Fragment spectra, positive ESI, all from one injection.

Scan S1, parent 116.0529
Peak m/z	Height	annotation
41.0388	6	C3H5+ (loss of C2H5NS)
42.0344	52	C2H4N+ (loss of C3H6S)
43.0421	15
43.0545	8	C3H7+ (loss of C2H3NS)
46.9952	5	CH3S+ (loss of C4H7N)
51.9406	3
55.0546	14	C4H7+ (loss of CH3NS)
55.9352	45
56.0499	8	C3H6N+ (loss of C2H4S)
56.9403	3
57.9358	3
57.9881	5
58.0654	7	C3H8N+ (loss of C2H2S)
58.9956	62	C2H3S+ (loss of C3H7N)
65.0392	10	C5H5+ (loss of H5NS)
66.0461	3
67.0418	10
68.0499	34	C4H6N+ (loss of CH4S)
69.0586	4
70.0657	100	C4H8N+ (loss of CH2S)
70.9397	2
71.9306	10
71.9542	8
73.0114	12	C3H5S+ (loss of C2H5N)
74.0051	8	C2H4NS+ (loss of C3H6)
74.9380	15
75.0246	2
80.0495	7	C5H6N+ (loss of H4S)
82.0654	10	C5H8N+ (loss of H2S)
83.0735	14
84.0022	3
89.0390	9
97.0084	3
97.9319	3
99.0265	26	C5H7S+ (loss of NH3)
116.0525	4	C5H10NS+ (precursor)
Interpretation: Ion C5H10NS+, likely [M+H]+ of C5H9NS; structure open. (p = 0.79).

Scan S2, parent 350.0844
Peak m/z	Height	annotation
56.0496	15	C3H6N+
84.0457	11
85.0272	4	C4H5O2+
104.0532	58
111.0910	4
114.9582	2
121.0726	3
122.0564	2
155.9813	2
167.0794	3
168.0620	3
173.0921	4
174.0518	100	C8H9NNaO2+
174.9703	2
175.0554	3
176.0172	5
180.1095	2
181.0115	4
199.0229	5	C8H7O6+
200.0356	6
204.0679	8
208.0545	3
208.9689	2
213.1289	3
215.0810	3
217.0238	2
217.0538	2
218.8721	3
221.0921	14
229.0157	3
248.0053	3
261.0893	7
281.0098	2
309.1729	4
333.1069	3
350.0827	15	C14H17NNaO8+ (precursor)
Interpretation: [M+Na]+ of C14H17NO8; a weak lead is Acetaminophen glucuronide, CC(=O)Nc1ccc(OC2OC(C(=O)O)C(O)C(O)C2O)cc1 or something close to it. (p = 0.56).
Ranked candidates for C14H17NO8 [M+Na]+: Acetaminophen glucuronide, CC(=O)Nc1ccc(OC2OC(C(=O)O)C(O)C(O)C2O)cc1 (0.56); something else (0.44)

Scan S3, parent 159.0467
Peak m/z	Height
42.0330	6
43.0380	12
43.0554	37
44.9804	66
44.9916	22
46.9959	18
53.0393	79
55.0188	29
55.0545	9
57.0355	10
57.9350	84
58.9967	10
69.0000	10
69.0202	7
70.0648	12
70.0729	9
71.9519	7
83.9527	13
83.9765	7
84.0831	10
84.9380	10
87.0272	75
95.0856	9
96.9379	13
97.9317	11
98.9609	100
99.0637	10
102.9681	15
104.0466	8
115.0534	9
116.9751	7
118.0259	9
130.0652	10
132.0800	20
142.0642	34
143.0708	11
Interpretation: Low-mass fragments fit 95.0856 C7H11+, 55.0545 C4H7+. Formula: undetermined. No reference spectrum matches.

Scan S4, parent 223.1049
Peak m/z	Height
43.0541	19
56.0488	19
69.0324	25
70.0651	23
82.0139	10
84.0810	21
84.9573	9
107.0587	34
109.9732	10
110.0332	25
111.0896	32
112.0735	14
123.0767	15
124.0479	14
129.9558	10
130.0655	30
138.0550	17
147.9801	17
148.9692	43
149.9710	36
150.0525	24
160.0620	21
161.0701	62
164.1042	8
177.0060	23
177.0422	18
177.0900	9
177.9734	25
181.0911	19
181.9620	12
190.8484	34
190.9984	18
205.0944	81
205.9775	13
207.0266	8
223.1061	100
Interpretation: Losses from the precursor: H2O to 205.0944. Low-mass fragments fit 84.0810 C5H10N+, 70.0651 C4H8N+, 56.0488 C3H6N+, 43.0541 C3H7+. Possible markers: 84.0810 (lysine or pipecolate immonium), 70.0651 (proline immonium). Formula: undetermined. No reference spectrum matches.

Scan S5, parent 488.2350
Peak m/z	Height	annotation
84.0836	6
88.0392	3
116.0697	12	C5H10NO2+
129.1022	100	C6H13N2O+
130.1042	3
192.0830	4
209.1298	3
226.1181	26	C10H16N3O3+
226.1494	4
227.0621	5	C4H11N4O7+
227.1205	8
228.1304	5	C5H18N5O5+
244.0890	3
244.1294	20	C10H18N3O4+
244.1652	7	C11H22N3O3+
245.1292	3
325.1497	5
331.1617	3
337.1479	6	C14H25O9+
355.1629	10
373.1698	8	C15H25N4O7+
391.1785	2
471.2275	2
488.2329	44	C20H34N5O9+ (precursor)
Interpretation: [M+H]+ of C20H33N5O9; a weak lead is Ac-SDKP, CC(=O)NC(CO)C(=O)NC(CC(=O)O)C(=O)NC(CCCCN)C(=O)N1CCCC1C(=O)O or something close to it. Class: Polypeptides. (p = 0.62).
Ranked candidates for C20H33N5O9 [M+H]+: Ac-SDKP, CC(=O)NC(CO)C(=O)NC(CC(=O)O)C(=O)NC(CCCCN)C(=O)N1CCCC1C(=O)O (0.62); something else (0.38)

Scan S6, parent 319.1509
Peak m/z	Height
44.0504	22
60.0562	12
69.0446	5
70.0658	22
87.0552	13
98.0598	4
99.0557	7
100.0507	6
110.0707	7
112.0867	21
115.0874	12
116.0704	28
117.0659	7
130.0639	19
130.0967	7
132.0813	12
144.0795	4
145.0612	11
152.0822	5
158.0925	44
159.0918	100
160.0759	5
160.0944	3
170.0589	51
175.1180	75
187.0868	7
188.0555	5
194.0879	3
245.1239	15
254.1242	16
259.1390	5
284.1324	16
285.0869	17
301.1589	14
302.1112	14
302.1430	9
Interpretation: Losses from the precursor: C8H13NO5 to 116.0704. Low-mass fragments fit 130.0967 C5H12N3O+, 117.0659 C4H9N2O2+, 116.0704 C5H10NO2+, 112.0867 C5H10N3+, 110.0707 C5H8N3+, 99.0557 C4H7N2O+, 87.0552 C3H7N2O+. Candidate ion formulas, none certain: C14H19N6O3+ (59% of fragment height). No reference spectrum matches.

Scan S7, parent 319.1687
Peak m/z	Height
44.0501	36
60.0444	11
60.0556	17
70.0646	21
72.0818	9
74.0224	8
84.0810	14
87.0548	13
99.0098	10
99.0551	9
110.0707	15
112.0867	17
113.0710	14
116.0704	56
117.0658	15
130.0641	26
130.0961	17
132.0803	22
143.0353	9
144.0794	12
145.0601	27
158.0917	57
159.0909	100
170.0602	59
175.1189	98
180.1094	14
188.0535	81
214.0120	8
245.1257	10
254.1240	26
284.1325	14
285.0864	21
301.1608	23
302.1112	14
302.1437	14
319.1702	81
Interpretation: Low-mass fragments fit 159.0909 C10H11N2+, 145.0601 C5H9N2O3+, 132.0803 C9H10N+, 130.0641 C9H8N+, 117.0658 C4H9N2O2+, 116.0704 C5H10NO2+, 113.0710 C5H9N2O+, 112.0867 C5H10N3+, 110.0707 C5H8N3+, 99.0551 C4H7N2O+, 87.0548 C3H7N2O+, 84.0810 C5H10N+, 70.0646 C4H8N+, 60.0444 C2H6NO+, 44.0501 C2H6N+. Possible markers: 159.0909 (tryptophan immonium), 130.0641 (indole methylene), 70.0646 (proline immonium). Formula: undetermined. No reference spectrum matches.

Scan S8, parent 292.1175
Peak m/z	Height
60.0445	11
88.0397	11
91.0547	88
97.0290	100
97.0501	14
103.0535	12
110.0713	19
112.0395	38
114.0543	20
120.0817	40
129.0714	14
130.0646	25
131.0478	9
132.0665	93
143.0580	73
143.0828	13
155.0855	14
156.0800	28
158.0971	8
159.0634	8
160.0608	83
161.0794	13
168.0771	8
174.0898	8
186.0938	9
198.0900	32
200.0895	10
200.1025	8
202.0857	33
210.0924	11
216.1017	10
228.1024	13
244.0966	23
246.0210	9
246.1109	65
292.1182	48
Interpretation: Losses from the precursor: CH2O2 to 246.1109, C6H10O5 to 130.0646. Low-mass fragments fit 156.0800 C11H10N+, 155.0855 C12H11+, 130.0646 C9H8N+, 114.0543 C5H8NO2+, 112.0395 C5H6NO2+, 110.0713 C5H8N3+, 103.0535 C8H7+, 97.0501 C3H5N4+, 91.0547 C7H7+, 88.0397 C3H6NO2+, 60.0445 C2H6NO+. Possible markers: 130.0646 (indole methylene), 110.0713 (histidine immonium), 91.0547 (benzyl or tropylium). Formula: undetermined. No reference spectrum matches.

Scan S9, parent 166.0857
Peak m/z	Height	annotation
42.0343	2
43.0292	2
79.0548	3
93.0702	6	C7H9+ (loss of C2H3NO2)
103.0546	15	C8H7+ (loss of CH5NO2)
107.0493	8	C7H7O+ (loss of C2H5NO)
109.0519	4
110.0351	10	C6H6O2+•
120.0809	100	C8H10N+ (loss of CH2O2)
123.0679	3
135.0300	11
149.0459	53
Interpretation: Ion C9H12NO2+, likely [M+H]+ of C9H11NO2; structure open. (p = 0.77).
Ranked candidates: Phenylalanine, NC(Cc1ccccc1)C(=O)O as [M+H]+ (0.21); Cinnamic acid, O=C(O)C=Cc1ccccc1 as [M+NH4]+ (0.03); something else (0.76)

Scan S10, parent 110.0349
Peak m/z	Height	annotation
55.0295	100	C2H3N2+ (loss of C2HNO)
55.9337	11
56.0495	9
65.0383	6
66.0198	4
66.0319	2
67.0301	3
67.0416	7
68.0119	2
68.9822	12
78.0323	3
81.9371	17
81.9582	2
82.0394	10	C3H4N3+ (loss of CO)
82.0649	6
83.0610	8
92.0495	3
93.0519	9
94.0633	2
110.0338	15	C4H4N3O+ (precursor)
Interpretation: Ion C4H4N3O+, likely [M+H]+ of C4H3N3O; structure open. (p = 0.75).

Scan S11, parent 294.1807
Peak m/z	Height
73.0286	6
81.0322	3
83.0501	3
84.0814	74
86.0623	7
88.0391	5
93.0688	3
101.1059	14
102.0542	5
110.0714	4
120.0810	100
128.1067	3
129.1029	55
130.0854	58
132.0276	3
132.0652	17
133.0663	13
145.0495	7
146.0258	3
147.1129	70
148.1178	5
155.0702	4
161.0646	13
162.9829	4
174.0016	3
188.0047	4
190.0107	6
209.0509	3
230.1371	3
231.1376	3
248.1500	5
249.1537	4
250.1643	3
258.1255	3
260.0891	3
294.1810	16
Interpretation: Low-mass fragments fit 147.1129 C6H15N2O2+, 132.0652 C5H10NO3+, 120.0810 C8H10N+, 88.0391 C3H6NO2+, 73.0286 C3H5O2+. Possible markers: 120.0810 (phenylalanine immonium). Formula: undetermined. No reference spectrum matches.

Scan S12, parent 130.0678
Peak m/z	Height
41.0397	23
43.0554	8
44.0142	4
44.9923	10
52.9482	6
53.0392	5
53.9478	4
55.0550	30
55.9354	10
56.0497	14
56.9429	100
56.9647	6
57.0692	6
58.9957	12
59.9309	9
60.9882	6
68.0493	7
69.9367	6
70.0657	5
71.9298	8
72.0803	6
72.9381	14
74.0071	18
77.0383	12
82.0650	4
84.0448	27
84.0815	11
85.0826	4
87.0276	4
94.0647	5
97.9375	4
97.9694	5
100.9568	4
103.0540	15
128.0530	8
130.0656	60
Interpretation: Low-mass fragments fit 72.0803 C4H10N+, 70.0657 C4H8N+, 68.0493 C4H6N+, 57.0692 C4H9+, 56.0497 C3H6N+. Formula: undetermined. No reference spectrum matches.

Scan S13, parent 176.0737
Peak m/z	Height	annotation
44.9796	5	CHS+
53.0398	13
55.0551	83
56.0505	8
57.0589	8
58.9960	97
67.0558	3
68.0507	4
70.0284	2
70.0674	4
71.0726	13
72.0814	100	C4H10N+
72.9381	3
74.0061	22	C2H4NS+
76.0221	4
79.0544	5	C6H7+ (loss of CH7NO2S)
85.0108	6	C4H5S+ (loss of C3H9NO2)
85.0249	3
86.9906	30	C3H3OS+ (loss of C4H11NO)
87.0270	83	C4H7S+ (loss of C3H7NO2)
96.0815	8	C6H10N+ (loss of CH4O2S)
105.0010	9	C3H5O2S+ (loss of C4H9N)
113.0416	8	C6H9S+ (loss of CH5NO2)
116.9910	2
119.0716	3
120.0102	4	C3H6NO2S+ (loss of C4H8)
130.0686	8	C6H12NS+ (loss of CH2O2)
132.0783	2
146.0018	2
159.0474	4	C7H11O2S+ (loss of NH3)
Interpretation: Tentative composition C7H14NO2S+. The call may need more than this one scan. (p = 0.58).
Ranked candidates for C7H13NO2S [M+H]+: 2-propan-2-yl-1,3-thiazolidine-4-carboxylic acid, CC(C)C1NC(C(=O)O)CS1 (0.16); 5,6-dimethylthiomorpholine-3-carboxylic acid, CC1NC(C(=O)O)CSC1C (0.05); CC1(C)CNC(C(=O)O)CS1 (in silico) (0.03); something else (0.76)

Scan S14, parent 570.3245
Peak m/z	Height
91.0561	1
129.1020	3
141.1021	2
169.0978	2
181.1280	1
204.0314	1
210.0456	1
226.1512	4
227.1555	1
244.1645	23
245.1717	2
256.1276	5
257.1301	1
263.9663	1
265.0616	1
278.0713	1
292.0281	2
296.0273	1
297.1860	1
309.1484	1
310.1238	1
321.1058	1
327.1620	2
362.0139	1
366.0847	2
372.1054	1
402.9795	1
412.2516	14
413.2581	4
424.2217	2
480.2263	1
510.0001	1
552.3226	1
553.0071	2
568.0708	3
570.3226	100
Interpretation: Low-mass fragments fit 141.1021 C7H13N2O+, 129.1020 C6H13N2O+. Formula: undetermined. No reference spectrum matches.

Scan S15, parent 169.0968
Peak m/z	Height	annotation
44.0502	6	C2H6N+
70.0657	100	C4H8N+ pyrrolinium (proline/pyrrolidine immonium)
72.0449	15	C3H6NO+ (loss of C5H7NO)
96.0817	4
98.0602	7	C5H8NO+ (loss of C3H5NO)
113.1092	2
125.1072	2
141.1036	5
152.0696	4
169.0972	11	C8H13N2O2+ (precursor)
Interpretation: [M+H]+ of C8H12N2O2, probably Cyclo(-Ala-Pro), CC1N=C(O)C2CCCN2C1=O. (p = 0.70).
Ranked candidates for C8H12N2O2 [M+H]+: Cyclo(-Ala-Pro), CC1N=C(O)C2CCCN2C1=O (0.70); something else (0.30)

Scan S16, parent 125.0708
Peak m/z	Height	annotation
42.0340	3
43.0181	3
44.0507	3
53.0401	2
54.0345	12	C3H4N+ (loss of C3H5NO)
55.0416	3
56.0506	4
70.0656	5	C4H8N+ (loss of C2HNO)
77.0388	4
81.0454	38	C4H5N2+ (loss of C2H4O)
82.0533	100
83.9346	3
95.0593	8	C5H7N2+ (loss of CH2O)
96.0675	5
97.0762	3
108.0459	2
110.0475	11	C5H6N2O+•
123.0188	2
125.0725	17
Interpretation: Tentative composition C6H9N2O+. The call may need more than this one scan. (p = 0.80).
Ranked candidates for C6H8N2O [M+H]+: 2-methoxy-3-methylpyrazine, COc1nccnc1C (0.16); something else (0.84)

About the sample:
Sample origin: Homo sapiens
Mass spectrometer: 6545 Q-TOF LC/MS
Study design: The study tests how chromatographic conditions affect compound identification in untargeted metabolomics of human samples. HILIC and reversed-phase LC were compared while varying injection volume, sample dilution, gradient length and iterative acquisition.
Title: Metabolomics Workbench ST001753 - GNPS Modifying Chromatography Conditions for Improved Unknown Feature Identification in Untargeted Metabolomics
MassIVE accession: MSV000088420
